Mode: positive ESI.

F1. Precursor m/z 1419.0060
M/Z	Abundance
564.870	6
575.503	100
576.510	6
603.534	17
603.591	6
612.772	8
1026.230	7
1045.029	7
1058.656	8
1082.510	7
Best ion formula, uncertain: C77H146NO17P2+. Much of the strong signal is not assigned to this ion. RT = 10.4 min Energy setting: 23.

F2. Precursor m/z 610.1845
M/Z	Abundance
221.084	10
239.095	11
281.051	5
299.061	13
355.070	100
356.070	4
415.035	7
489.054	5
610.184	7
Reads as siloxane background ion. (p = 0.95). RT = 10.4 min Energy setting: 23.

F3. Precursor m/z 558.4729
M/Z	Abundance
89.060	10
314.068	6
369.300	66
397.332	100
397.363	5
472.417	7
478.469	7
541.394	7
Best ion formula, uncertain: C32H64NO6+. RT = 10.4 min Energy setting: 23.
Peaks:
- 397.332 C24H45O4+
- 369.300 C22H41O4+

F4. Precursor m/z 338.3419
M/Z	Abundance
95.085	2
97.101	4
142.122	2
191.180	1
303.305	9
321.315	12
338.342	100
A weak lead: FA 22:1 amide, C22H43NO, [M+H]+. (p = 0.69). RT = 10.5 min Energy setting: 23.
Peaks:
- 338.342 C22H44NO+ (precursor)
- 321.315 C22H41O+ (loss of NH3)
- 303.305 C22H39+ (loss of H2O + NH3)
- 142.122 C8H16NO+
- 97.101 C7H13+
- 95.085 C7H11+

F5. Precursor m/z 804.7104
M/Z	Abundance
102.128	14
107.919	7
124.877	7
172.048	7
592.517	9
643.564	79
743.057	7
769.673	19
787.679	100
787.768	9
Precursor loses H2O + NH3 to 769.673. RT = 10.5 min Energy setting: 23.

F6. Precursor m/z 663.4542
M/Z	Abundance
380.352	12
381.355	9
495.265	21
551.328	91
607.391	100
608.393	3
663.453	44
Likely Tris(2,4-di-tert-butylphenyl)phosphate, CC(C)(C)c1ccc(OP(=O)(Oc2ccc(C(C)(C)C)cc2C(C)(C)C)Oc2ccc(C(C)(C)C)cc2C(C)(C)C)c(C(C)(C)C)c1 (C42H63O4P, [M+H]+). Likely class: Organic phosphoric acids and derivatives. (p = 0.78). RT = 10.5 min Energy setting: 23.
Peaks:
- 663.453 C42H64O4P+ (precursor)
- 607.391 C38H56O4P+ (loss of C4H8)
- 551.328 C34H48O4P+
- 495.265 C30H40O4P+
Ranked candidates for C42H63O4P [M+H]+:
- 0.78 Tris(2,4-di-tert-butylphenyl)phosphate, CC(C)(C)c1ccc(OP(=O)(Oc2ccc(C(C)(C)C)cc2C(C)(C)C)Oc2ccc(C(C)(C)C)cc2C(C)(C)C)c(C(C)(C)C)c1
- 0.22 none of these

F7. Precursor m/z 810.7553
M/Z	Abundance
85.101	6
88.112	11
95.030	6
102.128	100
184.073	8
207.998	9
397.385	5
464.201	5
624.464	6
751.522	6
Best ion formula, uncertain: C50H100NO6+. A better scan would help confirm this. (p = 0.85). RT = 10.5 min Energy setting: 23.
Peaks:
- 102.128 C6H16N+
- 88.112 C5H14N+
- 85.101 C6H13+

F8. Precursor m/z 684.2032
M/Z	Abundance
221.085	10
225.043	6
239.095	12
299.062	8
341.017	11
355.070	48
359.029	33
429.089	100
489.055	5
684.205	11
Reads as siloxane background ion. (p = 0.95). RT = 10.6 min Energy setting: 23.

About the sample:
Source: Homo sapiens
Mass spectrometer: Thermo Orbitrap Exploris 240
Time: 72 hours post infection
Treatment: HCMV infection (TB40/E-GFP)
Strain: HFF-hTERT fibroblasts
Material: cultured fibroblast cells
Sample: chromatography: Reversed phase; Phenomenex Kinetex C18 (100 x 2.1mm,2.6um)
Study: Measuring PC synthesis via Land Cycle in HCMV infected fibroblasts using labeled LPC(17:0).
